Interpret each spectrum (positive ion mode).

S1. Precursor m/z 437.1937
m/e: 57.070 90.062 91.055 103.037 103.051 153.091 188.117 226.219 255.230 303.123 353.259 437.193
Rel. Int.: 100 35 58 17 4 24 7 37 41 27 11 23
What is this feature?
Tentative composition C24H30NaO6+. A better scan would help confirm this. (p = 0.81). Retention time: 389 s.
Candidates for C24H30O6 [M+Na]+, with the chance of each: Eplerenone, COC(=O)C1CC2=CC(=O)CCC2(C)C23OC2CC2(C)C(CCC24CCC(=O)O4)C13: 0.34; other: 0.66
Assigned peaks: 437.193 C24H30NaO6+ (precursor); 303.123 C17H19O5+; 153.091 C9H13O2+; 91.055 C7H7+; 57.070 C4H9+

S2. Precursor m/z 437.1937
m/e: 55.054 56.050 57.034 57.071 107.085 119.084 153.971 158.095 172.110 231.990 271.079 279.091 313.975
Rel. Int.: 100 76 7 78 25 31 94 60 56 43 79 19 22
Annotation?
Tentative composition C24H30NaO6+. A better scan would help confirm this. Much of the strong signal is not assigned to this ion. Retention time: 389 s.

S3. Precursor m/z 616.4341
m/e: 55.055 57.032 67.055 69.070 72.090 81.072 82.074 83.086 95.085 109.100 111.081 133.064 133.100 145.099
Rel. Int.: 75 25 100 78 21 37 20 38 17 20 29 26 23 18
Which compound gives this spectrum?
Tentatively the lipid PE 28:1 (C33H64NO8P, [M+H-H2O]+). (p = 0.57). Retention time: 390 s.
Assigned peaks: 133.064 C9H9O+; 111.081 C7H11O+; 95.085 C7H11+; 83.086 C6H11+; 69.070 C5H9+; 67.055 C5H7+; 57.032 C3H5O+

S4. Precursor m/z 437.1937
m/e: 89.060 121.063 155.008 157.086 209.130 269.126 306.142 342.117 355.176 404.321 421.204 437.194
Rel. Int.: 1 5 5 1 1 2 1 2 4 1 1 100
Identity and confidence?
Tentative composition C24H30NaO6+. A better scan would help confirm this. Retention time: 390 s.

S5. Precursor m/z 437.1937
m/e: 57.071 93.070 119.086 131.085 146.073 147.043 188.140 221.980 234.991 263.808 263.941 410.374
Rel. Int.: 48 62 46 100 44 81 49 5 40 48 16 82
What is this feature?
Tentative composition C24H30NaO6+. A better scan would help confirm this. (p = 0.81). Retention time: 390 s.
Assigned peaks: 147.043 C9H7O2+; 146.073 C10H10O+•; 131.085 C10H11+; 119.086 C9H11+; 93.070 C7H9+; 57.071 C4H9+

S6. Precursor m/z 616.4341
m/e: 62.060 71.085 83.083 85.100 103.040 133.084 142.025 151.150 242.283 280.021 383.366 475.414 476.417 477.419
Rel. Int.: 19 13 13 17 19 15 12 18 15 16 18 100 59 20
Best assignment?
Tentatively the lipid LPE 28:3 (C33H62NO7P, [M+H]+). (p = 0.70). Retention time: 390 s.
Assigned peaks: 475.414 C31H55O3+; 383.366 C28H47+; 242.283 C16H36N+; 142.025 C6H6O4+•; 85.100 C6H13+; 71.085 C5H11+; 62.060 C2H8NO+

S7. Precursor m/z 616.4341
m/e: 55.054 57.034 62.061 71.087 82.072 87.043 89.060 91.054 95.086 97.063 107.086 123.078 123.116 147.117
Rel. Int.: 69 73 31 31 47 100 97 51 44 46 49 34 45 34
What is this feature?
Tentative composition C33H63NO7P+. Class: Glycerophospholipids. A better scan would help confirm this. (p = 0.86). Retention time: 391 s.
Assigned peaks: 147.117 C11H15+; 107.086 C8H11+; 95.086 C7H11+; 91.054 C7H7+; 62.061 C2H8NO+; 57.034 C3H5O+; 55.054 C4H7+

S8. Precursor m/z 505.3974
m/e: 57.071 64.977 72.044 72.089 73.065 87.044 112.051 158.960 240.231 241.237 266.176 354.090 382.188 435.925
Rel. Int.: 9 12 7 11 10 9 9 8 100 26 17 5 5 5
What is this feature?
Small ions: 87.044 C4H7O2+, 73.065 C4H9O+, 72.044 C3H6NO+, 57.071 C4H9+. Tentative formulas, best first: C30H53N2O4+ (score 0.10, explains 54%). Retention time: 391 s.

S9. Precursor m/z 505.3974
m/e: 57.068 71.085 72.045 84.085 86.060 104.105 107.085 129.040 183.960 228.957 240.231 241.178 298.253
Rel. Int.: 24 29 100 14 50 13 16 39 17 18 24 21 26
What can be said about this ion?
Small ions: 107.085 C8H11+, 86.060 C4H8NO+, 72.045 C3H6NO+, 71.085 C5H11+. Retention time: 391 s.

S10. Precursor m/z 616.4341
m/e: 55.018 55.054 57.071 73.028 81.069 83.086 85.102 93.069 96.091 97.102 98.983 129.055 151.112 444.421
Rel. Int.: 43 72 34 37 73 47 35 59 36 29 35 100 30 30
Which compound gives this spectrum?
Tentatively the lipid LPE 28:3 (C33H62NO7P, [M+H]+). A better scan would help confirm this. (p = 0.65). Retention time: 392 s.
Assigned peaks: 444.421 C30H54NO+; 151.112 C10H15O+; 129.055 C6H9O3+; 97.102 C7H13+; 93.069 C7H9+; 85.102 C6H13+; 83.086 C6H11+; 81.069 C6H9+; 73.028 C3H5O2+; 55.054 C4H7+; 55.018 C3H3O+

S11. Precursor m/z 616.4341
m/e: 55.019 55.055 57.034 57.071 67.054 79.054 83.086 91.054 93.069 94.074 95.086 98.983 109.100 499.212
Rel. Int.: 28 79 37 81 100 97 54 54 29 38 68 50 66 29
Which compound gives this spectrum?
Tentative composition C33H63NO7P+. Class: Glycerophospholipids. A better scan would help confirm this. (p = 0.86). Retention time: 392 s.
Assigned peaks: 98.983 H4O4P+; 95.086 C7H11+; 93.069 C7H9+; 91.054 C7H7+; 83.086 C6H11+; 79.054 C6H7+; 67.054 C5H7+; 57.071 C4H9+; 57.034 C3H5O+; 55.055 C4H7+; 55.019 C3H3O+

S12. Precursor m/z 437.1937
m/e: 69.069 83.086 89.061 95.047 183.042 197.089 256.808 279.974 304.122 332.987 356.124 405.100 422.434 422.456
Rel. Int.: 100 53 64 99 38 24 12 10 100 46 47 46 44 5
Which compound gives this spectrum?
Small ions: 83.086 C6H11+, 69.069 C5H9+. Tentative formulas, best first: C24H30NaO6+ (score 0.17, explains 54%). Retention time: 393 s.

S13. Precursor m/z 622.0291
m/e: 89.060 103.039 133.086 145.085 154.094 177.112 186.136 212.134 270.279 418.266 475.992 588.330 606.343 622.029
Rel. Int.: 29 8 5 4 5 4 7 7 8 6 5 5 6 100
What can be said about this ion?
Small ions: 103.039 C4H7O3+, 89.060 C4H9O2+. Possible markers: 89.060 (polyethylene glycol unit). Retention time: 393 s.

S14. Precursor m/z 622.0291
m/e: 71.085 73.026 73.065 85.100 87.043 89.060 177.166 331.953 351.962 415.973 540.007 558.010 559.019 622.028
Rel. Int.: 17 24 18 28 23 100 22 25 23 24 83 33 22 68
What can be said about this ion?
Losses from the precursor: CH2O2 + H2O to 558.010. Small ions: 89.060 C4H9O2+, 73.065 C4H9O+, 71.085 C5H11+. Possible markers: 89.060 (polyethylene glycol unit). Retention time: 393 s.

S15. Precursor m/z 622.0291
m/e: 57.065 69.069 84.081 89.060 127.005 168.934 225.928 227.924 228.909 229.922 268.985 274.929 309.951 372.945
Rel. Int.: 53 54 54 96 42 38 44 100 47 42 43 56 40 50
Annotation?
Small ions: 89.060 C4H9O2+, 84.081 C5H10N+, 69.069 C5H9+. Possible markers: 89.060 (polyethylene glycol unit), 84.081 (lysine or pipecolate immonium). Retention time: 393 s.

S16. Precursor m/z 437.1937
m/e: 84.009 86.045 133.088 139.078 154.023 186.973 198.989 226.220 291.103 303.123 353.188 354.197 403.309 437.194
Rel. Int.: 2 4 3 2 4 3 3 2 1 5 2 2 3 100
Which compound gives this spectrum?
Tentative composition C24H30NaO6+. A better scan would help confirm this. Retention time: 394 s.

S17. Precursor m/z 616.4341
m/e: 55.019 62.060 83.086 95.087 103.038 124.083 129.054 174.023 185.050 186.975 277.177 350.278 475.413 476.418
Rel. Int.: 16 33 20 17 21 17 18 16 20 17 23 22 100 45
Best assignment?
Tentatively the lipid LPE 28:3 (C33H62NO7P, [M+H]+). Retention time: 394 s.

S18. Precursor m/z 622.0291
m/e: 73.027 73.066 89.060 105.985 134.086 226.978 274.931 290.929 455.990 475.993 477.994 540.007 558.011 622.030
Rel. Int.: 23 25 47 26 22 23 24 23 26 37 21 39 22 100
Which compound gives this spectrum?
Losses from the precursor: CH2O2 + H2O to 558.011. Small ions: 89.060 C4H9O2+, 73.027 C3H5O2+. Possible markers: 89.060 (polyethylene glycol unit). Retention time: 395 s.

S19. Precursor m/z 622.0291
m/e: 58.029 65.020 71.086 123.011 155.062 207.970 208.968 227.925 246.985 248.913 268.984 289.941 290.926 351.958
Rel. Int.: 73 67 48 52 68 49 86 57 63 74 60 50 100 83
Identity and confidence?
Small ions: 71.086 C5H11+, 58.029 C2H4NO+. Retention time: 395 s.

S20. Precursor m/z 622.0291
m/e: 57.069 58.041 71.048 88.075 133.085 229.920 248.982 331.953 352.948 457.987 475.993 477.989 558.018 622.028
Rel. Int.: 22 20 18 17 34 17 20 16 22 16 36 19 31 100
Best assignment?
Small ions: 57.069 C4H9+. Retention time: 397 s.

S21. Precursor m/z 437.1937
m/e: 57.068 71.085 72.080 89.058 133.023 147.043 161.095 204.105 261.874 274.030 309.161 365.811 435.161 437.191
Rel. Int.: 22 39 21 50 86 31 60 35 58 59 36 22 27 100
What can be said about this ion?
Tentative composition C24H30NaO6+. A better scan would help confirm this. Retention time: 397 s.

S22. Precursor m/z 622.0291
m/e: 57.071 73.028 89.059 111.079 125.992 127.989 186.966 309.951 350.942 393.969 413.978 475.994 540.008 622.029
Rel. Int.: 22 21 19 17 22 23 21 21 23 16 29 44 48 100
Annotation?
Small ions: 89.059 C4H9O2+, 73.028 C3H5O2+. Possible markers: 89.059 (polyethylene glycol unit). Retention time: 398 s.

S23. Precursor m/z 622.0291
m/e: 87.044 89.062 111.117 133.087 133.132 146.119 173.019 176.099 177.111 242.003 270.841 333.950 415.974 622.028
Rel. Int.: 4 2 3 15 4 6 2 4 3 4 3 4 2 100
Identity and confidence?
Small ions: 133.087 C6H13O3+, 111.117 C8H15+, 87.044 C4H7O2+. Possible markers: 133.087 (polyethylene glycol unit). Retention time: 399 s.

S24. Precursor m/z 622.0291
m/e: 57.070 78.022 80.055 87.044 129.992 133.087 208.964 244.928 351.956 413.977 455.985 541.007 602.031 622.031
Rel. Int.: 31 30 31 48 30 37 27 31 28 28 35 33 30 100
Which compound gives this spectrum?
Small ions: 87.044 C4H7O2+, 57.070 C4H9+. Retention time: 399 s.

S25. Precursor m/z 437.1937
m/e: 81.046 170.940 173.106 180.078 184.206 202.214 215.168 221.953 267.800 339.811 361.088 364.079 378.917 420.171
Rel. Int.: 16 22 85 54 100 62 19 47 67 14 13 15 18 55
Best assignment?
Tentative composition C24H30NaO6+. A better scan would help confirm this. Much of the strong signal is not assigned to this ion. Retention time: 399 s.

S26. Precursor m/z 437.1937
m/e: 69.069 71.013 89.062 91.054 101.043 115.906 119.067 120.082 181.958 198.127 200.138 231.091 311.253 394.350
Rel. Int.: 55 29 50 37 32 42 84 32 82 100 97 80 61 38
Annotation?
Small ions: 91.054 C7H7+, 71.013 C3H3O2+. Possible markers: 91.054 (benzyl or tropylium). Retention time: 400 s.

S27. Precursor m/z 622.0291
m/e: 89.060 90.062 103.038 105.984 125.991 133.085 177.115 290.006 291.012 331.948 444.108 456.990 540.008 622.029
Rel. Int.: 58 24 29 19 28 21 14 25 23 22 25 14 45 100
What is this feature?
Small ions: 103.038 C4H7O3+, 89.060 C4H9O2+. Possible markers: 89.060 (polyethylene glycol unit). Retention time: 400 s.

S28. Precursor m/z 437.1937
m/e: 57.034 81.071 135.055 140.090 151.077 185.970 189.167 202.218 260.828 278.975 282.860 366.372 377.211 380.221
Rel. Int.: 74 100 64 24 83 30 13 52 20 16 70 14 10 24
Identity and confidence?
Tentative composition C24H30NaO6+. A better scan would help confirm this. Much of the strong signal is not assigned to this ion. Retention time: 401 s.

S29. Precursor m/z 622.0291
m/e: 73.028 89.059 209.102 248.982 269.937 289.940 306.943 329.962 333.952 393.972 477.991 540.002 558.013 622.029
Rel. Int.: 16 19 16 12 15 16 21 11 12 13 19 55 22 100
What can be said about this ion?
Losses from the precursor: CH2O2 + H2O to 558.013. Small ions: 89.059 C4H9O2+, 73.028 C3H5O2+. Possible markers: 89.059 (polyethylene glycol unit). Retention time: 402 s.

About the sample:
MS platform: 6545 Q-TOF LC/MS
Run type: blank
Method: Agilent 6545 Q-TOF LC/MS
Project: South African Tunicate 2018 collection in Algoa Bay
